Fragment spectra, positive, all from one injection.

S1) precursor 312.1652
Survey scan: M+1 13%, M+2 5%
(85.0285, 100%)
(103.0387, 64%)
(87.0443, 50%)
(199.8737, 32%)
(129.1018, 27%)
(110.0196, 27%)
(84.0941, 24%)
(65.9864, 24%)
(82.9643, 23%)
Formula candidates: C12H26NO8+ 0.55. If C12H26NO8+: main product ions: 103.0387 C4H7O3+, 87.0443 C4H7O2+, 85.0285 C4H5O2+. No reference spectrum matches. RT = 4.6 min Collision energy 30.

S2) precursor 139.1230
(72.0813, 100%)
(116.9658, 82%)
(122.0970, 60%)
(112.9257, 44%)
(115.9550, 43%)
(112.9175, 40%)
The ion is C8H15N2+. This scan alone may not settle the call. Some main peaks are unassigned, so the spectrum may be mixed. The spectrum may be mixed. RT = 4.6 min Collision energy 30.

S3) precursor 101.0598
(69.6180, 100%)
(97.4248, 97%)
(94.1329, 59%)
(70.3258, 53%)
Tentative composition C5H9O2+. This scan alone may not settle the call. Some main peaks are unassigned, so the spectrum may be mixed. The spectrum may be mixed. RT = 4.6 min Collision energy 30.

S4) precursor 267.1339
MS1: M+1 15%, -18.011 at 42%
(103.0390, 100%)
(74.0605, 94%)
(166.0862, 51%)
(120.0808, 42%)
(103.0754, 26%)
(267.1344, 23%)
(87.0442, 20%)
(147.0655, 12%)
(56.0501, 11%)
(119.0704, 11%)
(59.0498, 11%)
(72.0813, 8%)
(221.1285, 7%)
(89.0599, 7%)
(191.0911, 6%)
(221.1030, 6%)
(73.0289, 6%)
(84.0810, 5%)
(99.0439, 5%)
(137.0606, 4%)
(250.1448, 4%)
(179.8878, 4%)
Tentatively H-Thr-Phe-OH, CC(O)C(N)C(=O)NC(Cc1ccccc1)C(=O)O or a related isomer (C13H18N2O4, [M+H]+). (p = 0.61). RT = 4.6 min Collision energy 30.
Chance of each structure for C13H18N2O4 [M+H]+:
  H-Thr-Phe-OH, CC(O)C(N)C(=O)NC(Cc1ccccc1)C(=O)O, p=61%
  none of these, p=39%
Peak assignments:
  56.0501: C3H6N+
  59.0498: C3H7O+
  72.0813: C4H10N+
  73.0289: C3H5O2+
  74.0605: C3H8NO+
  84.0810: C5H10N+
  87.0442: C4H7O2+
  89.0599: C4H9O2+
  99.0439: C5H7O2+
  103.0390: C4H7O3+
  103.0754: C5H11O2+
  119.0704: C5H11O3+
  120.0808: C8H10N+
  137.0606: C8H9O2+
  147.0655: C6H11O4+
  166.0862: C9H12NO2+
  221.1285: C12H17N2O2+
  267.1344: precursor

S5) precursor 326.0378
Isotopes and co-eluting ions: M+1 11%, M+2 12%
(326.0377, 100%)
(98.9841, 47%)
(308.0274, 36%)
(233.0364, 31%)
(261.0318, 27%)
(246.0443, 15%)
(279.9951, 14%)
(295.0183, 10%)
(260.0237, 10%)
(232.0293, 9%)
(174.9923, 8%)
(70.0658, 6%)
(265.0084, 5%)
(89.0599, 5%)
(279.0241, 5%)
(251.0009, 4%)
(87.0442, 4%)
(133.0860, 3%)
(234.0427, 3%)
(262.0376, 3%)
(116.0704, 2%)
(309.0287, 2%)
Tentative composition C11H12N5O3S2+. (p = 0.86). RT = 4.6 min Collision energy 30.
Peak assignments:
  70.0658: C4H8N+
  87.0442: C4H7O2+
  232.0293: C9H6N5OS+
  233.0364: C9H7N5OS+•
  246.0443: C10H8N5OS+
  260.0237: C10H6N5O2S+
  261.0318: C10H7N5O2S+•
  265.0084: C9H7N5OS2+•
  279.9951: C9H6N5O2S2+
  295.0183: C10H9N5O2S2+•
  308.0274: C11H10N5O2S2+
  326.0377: precursor

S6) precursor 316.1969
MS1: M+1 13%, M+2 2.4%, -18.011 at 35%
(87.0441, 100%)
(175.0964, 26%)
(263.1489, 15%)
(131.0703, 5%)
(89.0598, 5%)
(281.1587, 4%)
Tentative composition C12H30NO8+. (p = 0.66). RT = 4.7 min Collision energy 30.
Peak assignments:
  87.0441: C4H7O2+
  89.0598: C4H9O2+
  131.0703: C6H11O3+
  263.1489: C12H23O6+

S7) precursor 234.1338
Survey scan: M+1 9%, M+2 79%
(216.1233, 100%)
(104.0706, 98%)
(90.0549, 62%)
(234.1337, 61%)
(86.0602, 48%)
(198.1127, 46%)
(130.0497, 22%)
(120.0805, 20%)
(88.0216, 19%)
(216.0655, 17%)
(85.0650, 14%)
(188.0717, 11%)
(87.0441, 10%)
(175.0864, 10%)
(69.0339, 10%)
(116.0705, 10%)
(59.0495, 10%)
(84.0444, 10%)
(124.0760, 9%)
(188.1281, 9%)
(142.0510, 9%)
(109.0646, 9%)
Tentatively Hopantenic acid, CC(C)(CO)C(O)C(=O)NCCCC(=O)O or a related isomer (C10H19NO5, [M+H]+). (p = 0.62). RT = 4.7 min Collision energy 30.
Chance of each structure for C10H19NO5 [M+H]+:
  Hopantenic acid, CC(C)(CO)C(O)C(=O)NCCCC(=O)O, p=34%
  CC(CNC(=O)C(O)C(C)(C)CO)C(=O)O, p=29%
  CC(CC(=O)O)NC(=O)C(O)C(C)(C)CO, p=3%
  none of these, p=34%
Peak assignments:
  59.0495: C3H7O+
  69.0339: C4H5O+
  84.0444: C4H6NO+
  85.0650: C5H9O+
  86.0602: C4H8NO+
  87.0441: C4H7O2+
  90.0549: C3H8NO2+
  104.0706: C4H10NO2+
  109.0646: C7H9O+
  116.0705: C5H10NO2+
  120.0805: C8H10N+
  124.0760: C7H10NO+
  130.0497: C5H8NO3+
  188.1281: C9H18NO3+
  198.1127: C10H16NO3+
  216.1233: C10H18NO4+
  234.1337: precursor

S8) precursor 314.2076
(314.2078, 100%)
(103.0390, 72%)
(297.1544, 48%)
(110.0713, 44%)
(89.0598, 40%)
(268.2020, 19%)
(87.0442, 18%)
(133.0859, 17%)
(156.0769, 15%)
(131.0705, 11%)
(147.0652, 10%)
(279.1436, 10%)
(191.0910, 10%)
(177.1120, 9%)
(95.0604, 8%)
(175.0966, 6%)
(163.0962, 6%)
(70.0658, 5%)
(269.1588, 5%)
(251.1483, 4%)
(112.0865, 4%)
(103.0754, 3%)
Tentative composition C15H28N3O4+. (p = 0.50) The spectrum may be mixed. RT = 4.7 min Collision energy 30.
Peak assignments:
  70.0658: C4H8N+
  87.0442: C4H7O2+
  95.0604: C5H7N2+
  103.0390: C4H7O3+
  103.0754: C5H11O2+
  110.0713: C5H8N3+
  112.0865: C5H10N3+
  131.0705: C6H11O3+
  147.0652: C6H11O4+
  156.0769: C6H10N3O2+
  163.0962: C7H15O4+
  175.0966: C8H15O4+
  268.2020: C14H26N3O2+
  314.2078: precursor

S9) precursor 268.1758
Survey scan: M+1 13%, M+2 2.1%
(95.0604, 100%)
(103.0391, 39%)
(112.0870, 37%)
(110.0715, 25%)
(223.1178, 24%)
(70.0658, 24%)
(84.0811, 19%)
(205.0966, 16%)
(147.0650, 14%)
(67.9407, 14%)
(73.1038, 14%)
Precursor loses C2H7N to 223.1178. By mass alone: 112.0870 C5H10N3+, 110.0715 C5H8N3+, 95.0604 C5H7N2+. Commonly read as 110.0715 (histidine immonium), though other structures fit. Formula: undetermined. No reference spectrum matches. RT = 4.7 min Collision energy 30.

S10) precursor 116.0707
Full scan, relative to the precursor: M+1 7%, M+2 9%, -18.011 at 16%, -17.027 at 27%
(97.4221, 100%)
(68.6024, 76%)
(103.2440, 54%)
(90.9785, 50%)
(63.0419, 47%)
Tentative composition C5H10NO2+. This scan alone may not settle the call. Some main peaks are unassigned, so the spectrum may be mixed. RT = 4.7 min Collision energy 30.

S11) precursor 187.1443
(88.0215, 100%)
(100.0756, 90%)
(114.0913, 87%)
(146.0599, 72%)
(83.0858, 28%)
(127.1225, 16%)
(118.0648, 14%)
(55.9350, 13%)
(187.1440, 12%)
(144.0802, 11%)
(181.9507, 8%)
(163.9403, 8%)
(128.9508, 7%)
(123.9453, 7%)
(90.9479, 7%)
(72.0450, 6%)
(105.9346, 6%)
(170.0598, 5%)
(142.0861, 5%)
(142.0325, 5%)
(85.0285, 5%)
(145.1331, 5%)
The ion is C9H19N2O2+. This scan alone may not settle the call. (p = 0.97) The spectrum may be mixed. RT = 4.7 min Collision energy 30.
Peak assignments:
  72.0450: C3H6NO+
  83.0858: C6H11+
  85.0285: C4H5O2+
  100.0756: C5H10NO+
  114.0913: C6H12NO+
  127.1225: C7H15N2+
  142.0861: C7H12NO2+
  145.1331: C7H17N2O+
  187.1440: precursor

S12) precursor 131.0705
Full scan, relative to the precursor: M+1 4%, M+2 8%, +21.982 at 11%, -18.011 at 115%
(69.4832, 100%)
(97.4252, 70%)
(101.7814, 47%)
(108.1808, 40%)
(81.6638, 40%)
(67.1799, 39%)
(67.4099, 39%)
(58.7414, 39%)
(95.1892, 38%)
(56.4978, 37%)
Tentative composition C6H11O3+. This scan alone may not settle the call. Some main peaks are unassigned, so the spectrum may be mixed. RT = 4.7 min Collision energy 30.

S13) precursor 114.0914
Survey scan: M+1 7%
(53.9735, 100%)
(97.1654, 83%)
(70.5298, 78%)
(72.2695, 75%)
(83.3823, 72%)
Tentative composition C6H12NO+. This scan alone may not settle the call. Some main peaks are unassigned, so the spectrum may be mixed. RT = 4.7 min Collision energy 30.

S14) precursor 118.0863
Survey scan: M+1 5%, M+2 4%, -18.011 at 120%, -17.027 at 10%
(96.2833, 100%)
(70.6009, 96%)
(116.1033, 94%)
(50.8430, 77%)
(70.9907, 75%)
Tentative composition C5H12NO2+. This scan alone may not settle the call. Some main peaks are unassigned, so the spectrum may be mixed. RT = 4.7 min Collision energy 30.

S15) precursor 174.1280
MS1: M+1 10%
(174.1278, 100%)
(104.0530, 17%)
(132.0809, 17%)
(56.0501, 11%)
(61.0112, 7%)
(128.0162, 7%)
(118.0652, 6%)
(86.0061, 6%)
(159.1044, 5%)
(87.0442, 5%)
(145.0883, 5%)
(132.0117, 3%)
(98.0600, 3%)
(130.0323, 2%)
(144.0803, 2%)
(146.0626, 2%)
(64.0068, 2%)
The ion is C12H16N+. RT = 4.7 min Collision energy 30.

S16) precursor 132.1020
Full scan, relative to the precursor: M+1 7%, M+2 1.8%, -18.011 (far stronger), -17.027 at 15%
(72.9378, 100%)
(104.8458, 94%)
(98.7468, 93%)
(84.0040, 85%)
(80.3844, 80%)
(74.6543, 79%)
The ion is C6H14NO2+. Some main peaks are unassigned, so the spectrum may be mixed. RT = 4.8 min Collision energy 30.

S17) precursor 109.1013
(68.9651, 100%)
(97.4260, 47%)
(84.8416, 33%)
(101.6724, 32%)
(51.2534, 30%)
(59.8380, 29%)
Tentative composition C8H13+. May be an in-source fragment. Some main peaks are unassigned, so the spectrum may be mixed. The spectrum may be mixed. RT = 4.8 min Collision energy 30.

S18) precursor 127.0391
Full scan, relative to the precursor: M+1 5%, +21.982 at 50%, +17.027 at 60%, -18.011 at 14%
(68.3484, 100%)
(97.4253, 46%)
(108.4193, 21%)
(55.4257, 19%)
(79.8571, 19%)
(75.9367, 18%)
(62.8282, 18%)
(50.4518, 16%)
Tentative composition C6H7O3+. This ion alone may not settle the call. Some main peaks are unassigned, so the spectrum may be mixed. RT = 4.8 min Collision energy 30.

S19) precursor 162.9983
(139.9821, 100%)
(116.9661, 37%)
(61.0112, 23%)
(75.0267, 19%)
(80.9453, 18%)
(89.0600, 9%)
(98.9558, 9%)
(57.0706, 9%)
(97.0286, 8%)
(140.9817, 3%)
Likely inorganic or metal-containing ion. (p = 0.80) The spectrum may be mixed. RT = 4.8 min Collision energy 30.

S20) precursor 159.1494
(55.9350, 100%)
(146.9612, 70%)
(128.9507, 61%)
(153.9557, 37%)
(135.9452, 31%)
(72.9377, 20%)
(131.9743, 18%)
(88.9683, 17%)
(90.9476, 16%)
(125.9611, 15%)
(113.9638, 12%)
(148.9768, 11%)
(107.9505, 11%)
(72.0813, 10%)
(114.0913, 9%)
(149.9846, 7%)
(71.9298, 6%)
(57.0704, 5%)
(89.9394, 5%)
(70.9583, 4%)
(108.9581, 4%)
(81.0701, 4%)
Tentative composition C8H19N2O+. May be an in-source fragment. Some main peaks are unassigned, so the spectrum may be mixed. The spectrum may be mixed. RT = 4.8 min Collision energy 30.

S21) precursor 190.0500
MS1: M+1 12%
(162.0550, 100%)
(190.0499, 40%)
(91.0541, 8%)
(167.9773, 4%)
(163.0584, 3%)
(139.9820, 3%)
Tentatively Kynurenic acid, O=C(O)c1cc(=O)c2ccccc2[nH]1 or a related isomer (C10H7NO3, [M+H]+). Likely class: Quinolines and derivatives. (p = 0.52). RT = 4.8 min Collision energy 30.
Chance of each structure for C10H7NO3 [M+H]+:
  Kynurenic acid, O=C(O)c1cc(=O)c2ccccc2[nH]1, p=41%
  8-hydroxy-2-quinolinecarboxylic acid, O=C(O)c1ccc2cccc(O)c2n1, p=5%
  none of these, p=54%
Peak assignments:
  91.0541: C7H7+
  162.0550: C9H8NO2+
  190.0499: precursor

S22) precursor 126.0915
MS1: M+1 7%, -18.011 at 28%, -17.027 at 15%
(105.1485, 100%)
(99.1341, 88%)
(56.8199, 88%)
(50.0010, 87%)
Tentative composition C7H12NO+. This scan alone may not settle the call. Some main peaks are unassigned, so the spectrum may be mixed. RT = 4.8 min Collision energy 30.

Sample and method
Acquired on: Thermo Scientific Q Exactive Plus
